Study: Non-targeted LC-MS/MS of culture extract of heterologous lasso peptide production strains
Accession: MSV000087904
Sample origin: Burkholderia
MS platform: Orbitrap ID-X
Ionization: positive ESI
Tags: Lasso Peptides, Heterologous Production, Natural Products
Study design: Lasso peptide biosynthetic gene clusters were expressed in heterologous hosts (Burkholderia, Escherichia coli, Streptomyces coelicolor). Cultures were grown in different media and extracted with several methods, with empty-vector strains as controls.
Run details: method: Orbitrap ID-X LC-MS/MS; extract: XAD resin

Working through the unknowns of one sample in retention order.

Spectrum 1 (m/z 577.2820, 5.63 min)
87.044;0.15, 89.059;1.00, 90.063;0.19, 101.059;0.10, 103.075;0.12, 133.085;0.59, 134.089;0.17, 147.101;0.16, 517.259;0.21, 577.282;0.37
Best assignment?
Neutral losses: C2H4O2 to 517.259. Fragments with one fitting formula: 89.059 C4H9O2+, 87.044 C4H7O2+.

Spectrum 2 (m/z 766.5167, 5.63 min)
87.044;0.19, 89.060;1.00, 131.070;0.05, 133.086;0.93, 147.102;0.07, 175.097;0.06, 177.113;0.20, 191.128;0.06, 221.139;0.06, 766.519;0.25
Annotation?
Likely formula C35H72O16 ([M+NH4]+, ion C35H76NO16+). Class: Organooxygen compounds.
Peaks: 766.519 C35H76NO16+ precursor; 221.139 C10H21O5+; 191.128 C9H19O4+; 177.113 C8H17O4+; 175.097 C8H15O4+; 147.102 C7H15O3+; 131.070 C6H11O3+; 89.060 C4H9O2+; 87.044 C4H7O2+

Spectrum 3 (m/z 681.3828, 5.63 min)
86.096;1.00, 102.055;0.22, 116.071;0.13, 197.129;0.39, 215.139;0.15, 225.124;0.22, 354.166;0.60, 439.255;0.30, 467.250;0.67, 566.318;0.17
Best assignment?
Likely formula C32H52N6O10 ([M+H]+, ion C32H53N6O10+).
Peaks: 566.318 C27H44N5O8+; 467.250 C22H35N4O7+; 354.166 C16H24N3O6+; 225.124 C11H17N2O3+; 215.139 C10H19N2O3+; 197.129 C10H17N2O2+; 116.071 C5H10NO2+; 102.055 C4H8NO2+; 86.096 C5H12N+

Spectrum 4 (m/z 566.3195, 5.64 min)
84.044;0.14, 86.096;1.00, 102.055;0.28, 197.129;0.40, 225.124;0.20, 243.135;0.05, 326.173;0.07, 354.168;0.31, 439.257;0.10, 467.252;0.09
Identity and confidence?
Tentative composition C27H44N5O8+.
Peaks: 354.168 C18H26O7+•; 243.135 C11H19N2O4+; 225.124 C11H17N2O3+; 197.129 C10H17N2O2+; 102.055 C4H8NO2+; 86.096 C5H12N+; 84.044 C4H6NO+

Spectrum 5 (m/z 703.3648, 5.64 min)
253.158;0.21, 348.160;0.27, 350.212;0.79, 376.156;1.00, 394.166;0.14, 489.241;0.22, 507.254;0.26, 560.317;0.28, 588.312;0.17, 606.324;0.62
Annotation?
Likely formula C32H52N6O10 ([M+Na]+, ion C32H52N6NaO10+). Another ion of the same compound would help confirm this.
Peaks: 507.254 C21H36N6NaO7+; 350.212 C23H28NO2+; 348.160 C22H22NO3+; 253.158 C16H19N3+•

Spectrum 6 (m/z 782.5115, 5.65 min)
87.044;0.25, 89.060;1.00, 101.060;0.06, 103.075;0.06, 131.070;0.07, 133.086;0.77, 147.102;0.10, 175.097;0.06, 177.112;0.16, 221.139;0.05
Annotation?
Tentative composition C35H76NO17+.
Peaks: 221.139 C10H21O5+; 177.112 C8H17O4+; 175.097 C8H15O4+; 147.102 C7H15O3+; 131.070 C6H11O3+; 103.075 C5H11O2+; 101.060 C5H9O2+; 89.060 C4H9O2+; 87.044 C4H7O2+

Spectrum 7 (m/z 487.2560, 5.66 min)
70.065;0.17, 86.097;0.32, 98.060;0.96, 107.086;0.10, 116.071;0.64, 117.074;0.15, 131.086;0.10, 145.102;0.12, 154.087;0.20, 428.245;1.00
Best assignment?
Fragments with one fitting formula: 154.087 C8H12NO2+, 145.102 C11H13+, 131.086 C10H11+, 116.071 C5H10NO2+, 107.086 C8H11+, 98.060 C5H8NO+, 86.097 C5H12N+, 70.065 C4H8N+. Ranked ion formulas (unconfirmed): C25H35N4O6+ (89% of fragment height).

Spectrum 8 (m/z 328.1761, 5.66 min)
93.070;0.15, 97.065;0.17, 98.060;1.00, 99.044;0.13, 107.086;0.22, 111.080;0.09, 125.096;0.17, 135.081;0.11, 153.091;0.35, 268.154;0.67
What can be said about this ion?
Likely formula C16H25NO6 ([M+H]+, ion C16H26NO6+).
Peaks: 268.154 C14H22NO4+; 153.091 C9H13O2+; 135.081 C9H11O+; 125.096 C8H13O+; 111.080 C7H11O+; 107.086 C8H11+; 99.044 C5H7O2+; 98.060 C5H8NO+; 97.065 C6H9O+; 93.070 C7H9+
Candidates for C16H25NO6 [M+H]+, with the chance of each: CC(=O)OC(C)C=CC(=O)NC1CC(C)C(CC(=O)O)OC1C (in silico), p=0.13; other, p=0.87

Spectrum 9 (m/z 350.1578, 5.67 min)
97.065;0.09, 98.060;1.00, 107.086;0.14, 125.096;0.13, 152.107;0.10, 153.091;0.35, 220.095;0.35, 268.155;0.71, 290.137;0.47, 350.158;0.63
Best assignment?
Tentative composition C16H25NNaO6+.
Peaks: 350.158 C16H25NNaO6+ precursor; 290.137 C14H21NNaO4+; 268.155 C14H22NO4+; 220.095 C10H15NNaO3+; 153.091 C9H13O2+; 152.107 C9H14NO+; 125.096 C8H13O+; 107.086 C8H11+; 98.060 C5H8NO+; 97.065 C6H9O+
Candidates for C16H25NO6 [M+Na]+, with the chance of each: CC(=O)OC(C)C=CC(=O)NC1CC(C)C(CC(=O)O)OC1C (in silico), p=0.08; CC(=O)OCC=C(C)C(=O)NC1OC(CC(=O)O)C(C)CC1C (in silico), p=0.03; other, p=0.89

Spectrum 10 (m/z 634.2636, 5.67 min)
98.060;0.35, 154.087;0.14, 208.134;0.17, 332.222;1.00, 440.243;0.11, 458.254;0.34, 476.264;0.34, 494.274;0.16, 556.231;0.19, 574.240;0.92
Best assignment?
Neutral losses: C2H4O2 to 574.240. Fragments with one fitting formula: 154.087 C8H12NO2+, 98.060 C5H8NO+. Ranked ion formulas (unconfirmed): C28H45NO13P+ (97% of fragment height).

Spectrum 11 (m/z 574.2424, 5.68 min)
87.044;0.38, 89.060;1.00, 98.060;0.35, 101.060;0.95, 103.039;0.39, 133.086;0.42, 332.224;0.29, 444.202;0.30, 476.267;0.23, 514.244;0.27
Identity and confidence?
Tentative composition C28H41KNO9+. Another ion of the same compound would help confirm this.
Peaks: 444.202 C24H30NO7+; 103.039 C4H7O3+; 101.060 C5H9O2+; 98.060 C5H8NO+; 89.060 C4H9O2+; 87.044 C4H7O2+

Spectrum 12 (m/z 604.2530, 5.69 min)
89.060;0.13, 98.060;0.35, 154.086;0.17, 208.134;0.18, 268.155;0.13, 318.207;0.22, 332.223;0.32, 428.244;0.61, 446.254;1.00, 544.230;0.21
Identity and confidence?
Tentative composition C27H43NO12P+.
Peaks: 544.230 C25H39NO10P+; 446.254 C25H36NO6+; 428.244 C25H34NO5+; 332.223 C20H30NO3+; 318.207 C19H28NO3+; 268.155 C14H22NO4+; 208.134 C12H18NO2+; 154.086 C8H12NO2+; 98.060 C5H8NO+; 89.060 C4H9O2+

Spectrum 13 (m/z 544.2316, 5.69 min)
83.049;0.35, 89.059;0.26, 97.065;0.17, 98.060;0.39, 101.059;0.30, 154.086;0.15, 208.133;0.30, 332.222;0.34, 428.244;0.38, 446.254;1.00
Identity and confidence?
Neutral losses: H3PO4 to 446.254. Fragments with one fitting formula: 154.086 C8H12NO2+, 101.059 C5H9O2+, 98.060 C5H8NO+, 97.065 C6H9O+, 89.059 C4H9O2+, 83.049 C5H7O+.

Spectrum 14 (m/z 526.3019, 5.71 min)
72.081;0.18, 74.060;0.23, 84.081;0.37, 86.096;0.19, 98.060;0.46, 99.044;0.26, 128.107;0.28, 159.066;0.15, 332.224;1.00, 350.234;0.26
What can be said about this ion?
Likely formula C27H43NO9 ([M+H]+, ion C27H44NO9+).
Peaks: 350.234 C20H32NO4+; 159.066 C7H11O4+; 128.107 C7H14NO+; 99.044 C5H7O2+; 98.060 C5H8NO+; 86.096 C5H12N+; 84.081 C5H10N+; 74.060 C3H8NO+; 72.081 C4H10N+

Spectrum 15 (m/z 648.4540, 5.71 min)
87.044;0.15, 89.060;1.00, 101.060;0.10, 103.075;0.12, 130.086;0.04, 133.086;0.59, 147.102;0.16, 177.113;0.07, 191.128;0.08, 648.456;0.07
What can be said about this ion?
Likely formula C30H62O13 ([M+NH4]+, ion C30H66NO13+). Class: Organooxygen compounds.
Peaks: 648.456 C30H66NO13+ precursor; 191.128 C9H19O4+; 177.113 C8H17O4+; 147.102 C7H15O3+; 103.075 C5H11O2+; 101.060 C5H9O2+; 89.060 C4H9O2+; 87.044 C4H7O2+
